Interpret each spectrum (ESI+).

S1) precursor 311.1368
(91.048, 10%)(C2H7N2O2+) (94.064, 12%)(C6H8N+) (103.049, 32%)(C3H7N2O2+) (104.064, 11%) (105.068, 10%)(C8H9+) (107.047, 100%)(C7H7O+) (113.037, 8%)(C9H5+) (114.044, 23%)
(116.054, 9%) (119.046, 11%)(C3H7N2O3+) (120.080, 72%)(C8H10N+) (130.061, 15%) (136.071, 15%) (283.141, 41%)(C17H19N2O2+ loss of CO) (284.133, 10%) (294.122, 15%)
(295.092, 9%) (311.135, 71%)(precursor)
Ion formula probably C18H19N2O3+. A better scan would help confirm this. RT = 8.9 min.
Structure candidates for C18H18N2O3 [M+H]+, most likely first: cyclo(L-Tyr-Phe), O=C1NC(Cc2ccc(O)cc2)C(=O)NC1Cc1ccccc1: 0.39 | not listed: 0.61

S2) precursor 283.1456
(91.041, 1%) (103.064, 1%) (105.048, 1%) (109.079, 2%) (113.039, 1%) (114.028, 2%) (114.078, 1%) (130.062, 7%)
(151.119, 1%) (154.063, 2%) (167.057, 3%) (264.157, 2%) (265.132, 36%)(C17H17N2O+ loss of H2O) (266.119, 4%)(C17H16NO2+ loss of NH3) (267.112, 22%)(C16H15N2O2+ loss of CH4) (267.710, 1%)
(281.128, 7%) (283.142, 100%)(precursor)
C17H19N2O2+; most likely C17H18N2O2 as [M+H]+. No structure assigned. RT = 8.9 min

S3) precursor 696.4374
(133.082, 5%) (309.196, 4%) (353.212, 4%) (397.249, 2%) (398.241, 2%) (415.250, 2%) (441.270, 2%) (459.272, 2%)
(485.289, 2%) (529.323, 1%) (547.329, 1%) (591.358, 2%) (635.392, 2%) (679.408, 67%)(C30H63O16+ loss of NH3) (680.412, 29%) (681.414, 6%)
(696.436, 100%)(precursor)
[M+NH4]+ of C30H62O16; best candidate, uncertain: HO-PEG15-OH, OCCOCCOCCOCCOCCOCCOCCOCCOCCOCCOCCOCCOCCOCCOCCO. RT = 9.1 min.
Structure candidates for C30H62O16 [M+NH4]+, most likely first: HO-PEG15-OH, OCCOCCOCCOCCOCCOCCOCCOCCOCCOCCOCCOCCOCCOCCOCCO: 0.55 | not listed: 0.45

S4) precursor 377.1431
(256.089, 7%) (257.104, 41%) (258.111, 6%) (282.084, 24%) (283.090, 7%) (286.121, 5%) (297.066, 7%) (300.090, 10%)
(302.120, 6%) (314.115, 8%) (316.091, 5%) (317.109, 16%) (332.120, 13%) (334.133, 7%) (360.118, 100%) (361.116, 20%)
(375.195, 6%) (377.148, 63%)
Neutral losses: CH3NO to 332.120. RT = 9.1 min

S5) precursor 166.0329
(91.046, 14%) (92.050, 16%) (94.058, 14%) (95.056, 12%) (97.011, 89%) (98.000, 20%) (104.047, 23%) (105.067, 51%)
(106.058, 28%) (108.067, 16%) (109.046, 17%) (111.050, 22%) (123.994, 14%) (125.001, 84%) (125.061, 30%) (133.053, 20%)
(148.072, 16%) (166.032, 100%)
Low-mass fragments fit 92.050 C6H6N+. RT = 9.5 min

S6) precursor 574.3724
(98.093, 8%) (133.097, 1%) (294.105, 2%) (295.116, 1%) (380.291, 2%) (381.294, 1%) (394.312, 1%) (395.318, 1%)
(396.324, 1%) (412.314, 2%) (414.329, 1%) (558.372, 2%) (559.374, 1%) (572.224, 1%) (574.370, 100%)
C33H52NO7+; most likely C33H51NO7 as [M+H]+. No structure assigned. RT = 9.5 min

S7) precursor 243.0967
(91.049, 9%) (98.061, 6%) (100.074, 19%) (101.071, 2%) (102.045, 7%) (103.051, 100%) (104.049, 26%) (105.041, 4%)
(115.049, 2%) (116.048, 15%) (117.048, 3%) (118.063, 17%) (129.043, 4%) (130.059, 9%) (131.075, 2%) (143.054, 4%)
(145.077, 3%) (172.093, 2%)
Low-mass fragments fit 98.061 C5H8NO+. Ranked ion formulas (unconfirmed): C10H15N2O5+, score 0.20. RT = 9.8 min

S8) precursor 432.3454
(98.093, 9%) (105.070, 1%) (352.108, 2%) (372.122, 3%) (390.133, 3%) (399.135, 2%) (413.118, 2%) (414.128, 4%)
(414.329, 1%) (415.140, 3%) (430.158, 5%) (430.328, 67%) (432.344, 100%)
Ranked ion formulas (unconfirmed): C27H46NO3+, score 0.10. RT = 10.3 min

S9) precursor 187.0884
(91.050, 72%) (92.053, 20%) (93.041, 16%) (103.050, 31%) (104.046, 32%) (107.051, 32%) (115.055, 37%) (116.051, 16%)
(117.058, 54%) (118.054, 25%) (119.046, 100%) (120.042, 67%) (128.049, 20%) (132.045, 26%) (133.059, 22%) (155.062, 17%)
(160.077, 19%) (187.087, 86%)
Neutral losses: HCN to 160.077, CH4O to 155.062. RT = 10.4 min

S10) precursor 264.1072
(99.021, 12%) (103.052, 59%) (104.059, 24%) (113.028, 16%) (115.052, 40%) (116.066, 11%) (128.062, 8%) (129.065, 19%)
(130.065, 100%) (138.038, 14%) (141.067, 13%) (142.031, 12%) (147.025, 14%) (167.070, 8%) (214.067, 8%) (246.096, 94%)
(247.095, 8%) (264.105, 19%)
Neutral losses: H2O to 246.096. RT = 10.6 min

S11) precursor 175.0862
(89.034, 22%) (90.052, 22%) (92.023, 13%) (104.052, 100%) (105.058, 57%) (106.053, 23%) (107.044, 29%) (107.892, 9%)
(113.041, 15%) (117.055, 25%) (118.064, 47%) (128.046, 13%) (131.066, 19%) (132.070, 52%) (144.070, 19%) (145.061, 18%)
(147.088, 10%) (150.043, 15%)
C10H11N2O+; most likely C10H10N2O as [M+H]+. No structure assigned. Some main peaks are unassigned, so the spectrum may be mixed. RT = 10.8 min

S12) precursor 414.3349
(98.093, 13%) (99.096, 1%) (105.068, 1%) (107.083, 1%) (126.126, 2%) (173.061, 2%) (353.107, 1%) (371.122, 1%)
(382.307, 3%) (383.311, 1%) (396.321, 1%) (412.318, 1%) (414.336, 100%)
C27H44NO2+; most likely C27H43NO2 as [M+H]+. No structure assigned. RT = 10.9 min

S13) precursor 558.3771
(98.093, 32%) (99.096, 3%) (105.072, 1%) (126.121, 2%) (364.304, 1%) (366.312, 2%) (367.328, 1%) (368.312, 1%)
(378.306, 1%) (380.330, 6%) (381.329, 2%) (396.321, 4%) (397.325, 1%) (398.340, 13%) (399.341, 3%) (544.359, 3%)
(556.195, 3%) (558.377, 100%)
C33H52NO6+; most likely C33H51NO6 as [M+H]+. No structure assigned. RT = 11.0 min

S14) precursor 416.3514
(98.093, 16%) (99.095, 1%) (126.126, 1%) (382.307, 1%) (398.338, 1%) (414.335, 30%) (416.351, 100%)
Ion formula C27H46NO2+; adduct and structure open. RT = 11.0 min

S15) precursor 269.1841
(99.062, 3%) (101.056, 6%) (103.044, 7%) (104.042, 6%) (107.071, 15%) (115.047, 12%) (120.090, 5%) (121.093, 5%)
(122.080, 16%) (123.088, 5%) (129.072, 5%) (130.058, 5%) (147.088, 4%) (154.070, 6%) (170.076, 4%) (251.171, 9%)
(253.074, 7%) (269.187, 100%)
Neutral losses: H2O to 251.171. Low-mass fragments fit 122.080 C4H12NO3+. RT = 11.0 min

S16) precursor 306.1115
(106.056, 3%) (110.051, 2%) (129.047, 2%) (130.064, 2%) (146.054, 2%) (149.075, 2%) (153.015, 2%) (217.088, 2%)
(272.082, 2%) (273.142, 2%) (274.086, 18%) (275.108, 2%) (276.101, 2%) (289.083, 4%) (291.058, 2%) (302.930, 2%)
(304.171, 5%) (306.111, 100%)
Neutral losses: NH3 to 289.083, CH2O to 276.101, CH4O to 274.086. RT = 11.1 min

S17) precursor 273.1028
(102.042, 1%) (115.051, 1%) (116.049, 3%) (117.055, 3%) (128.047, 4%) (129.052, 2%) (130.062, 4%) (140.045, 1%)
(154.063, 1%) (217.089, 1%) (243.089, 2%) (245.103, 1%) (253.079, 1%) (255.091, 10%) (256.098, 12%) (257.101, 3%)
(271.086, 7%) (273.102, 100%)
Neutral losses: H2O to 255.091. Low-mass fragments fit 116.049 C8H6N+. Ranked ion formulas (unconfirmed): C10H17N4O3S+, score 0.10. RT = 11.2 min

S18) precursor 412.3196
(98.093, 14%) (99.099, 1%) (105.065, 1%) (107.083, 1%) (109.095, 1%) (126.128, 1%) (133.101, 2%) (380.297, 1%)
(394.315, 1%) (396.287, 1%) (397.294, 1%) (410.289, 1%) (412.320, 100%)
Ion formula C27H42NO2+; adduct and structure open. RT = 11.2 min

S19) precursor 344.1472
(89.035, 8%) (91.049, 17%) (103.056, 3%) (106.038, 8%) (117.032, 100%)(C8H5O+) (118.035, 7%) (119.046, 11%) (121.053, 3%)
(124.053, 5%) (134.034, 12%) (135.046, 3%) (136.051, 4%) (145.028, 21%)(C9H5O2+) (146.024, 5%) (149.060, 11%)(C9H9O2+) (158.059, 4%)(C10H8NO+)
(177.059, 20%) (344.147, 20%)(precursor)
Ion formula probably C19H22NO5+. RT = 11.5 min

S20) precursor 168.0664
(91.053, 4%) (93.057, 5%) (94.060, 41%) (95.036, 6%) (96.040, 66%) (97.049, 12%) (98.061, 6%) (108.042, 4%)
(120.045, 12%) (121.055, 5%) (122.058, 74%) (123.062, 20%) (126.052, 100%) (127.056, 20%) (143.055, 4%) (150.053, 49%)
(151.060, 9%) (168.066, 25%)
Ion formula probably C8H10NO3+. Some main peaks are unassigned, so the spectrum may be mixed. RT = 12.0 min

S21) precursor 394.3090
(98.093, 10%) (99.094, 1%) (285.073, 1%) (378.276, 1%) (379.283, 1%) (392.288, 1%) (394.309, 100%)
C27H40NO+; most likely C27H39NO as [M+H]+. No structure assigned. RT = 12.6 min

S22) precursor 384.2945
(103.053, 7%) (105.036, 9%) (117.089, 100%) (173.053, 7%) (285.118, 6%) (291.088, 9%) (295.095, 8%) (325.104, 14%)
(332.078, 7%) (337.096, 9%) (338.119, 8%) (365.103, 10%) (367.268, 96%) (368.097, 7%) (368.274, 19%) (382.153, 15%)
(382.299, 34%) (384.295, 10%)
Neutral losses: NH3 to 367.268. RT = 12.6 min

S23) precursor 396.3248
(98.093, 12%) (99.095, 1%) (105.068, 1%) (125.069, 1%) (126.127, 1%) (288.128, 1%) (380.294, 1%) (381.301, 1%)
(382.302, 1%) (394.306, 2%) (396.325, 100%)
C27H42NO+; most likely C27H41NO as [M+H]+. No structure assigned. RT = 12.9 min

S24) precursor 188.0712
(89.030, 5%) (90.039, 3%) (101.036, 3%) (102.044, 100%) (103.047, 12%) (104.049, 2%) (105.055, 10%) (117.057, 44%)
(118.057, 6%) (119.049, 3%) (128.050, 21%)(C9H6N+ loss of C2H4O2) (129.056, 38%) (130.057, 12%) (133.050, 7%) (144.080, 5%)(C10H10N+ loss of CO2) (145.056, 4%)
(160.075, 8%)(C10H10NO+ loss of CO) (188.072, 5%)
Ion formula probably C11H10NO2+. This spectrum alone may not be enough to confirm it. RT = 13.1 min

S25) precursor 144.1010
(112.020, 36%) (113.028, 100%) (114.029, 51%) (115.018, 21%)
Ion formula probably C7H14NO2+. Some main peaks are unassigned, so the spectrum may be mixed. RT = 13.3 min

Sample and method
Sample origin: Bacteria (unidentified marine isolate)
MS platform: micrOTOF-Q II
Preparation in this study: Cultures in A1 liquid medium extracted with ethyl acetate; reverse phase C18 LC-MS on micrOTOF-Q II, electrospray positive mode.
Method: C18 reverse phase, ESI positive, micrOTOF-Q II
Extract: ethyl acetate
Medium: A1 liquid medium
Material: bacterial culture extract
Insecticidal activity class: B
Data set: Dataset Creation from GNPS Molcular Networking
Keywords: Marine, Bacteria
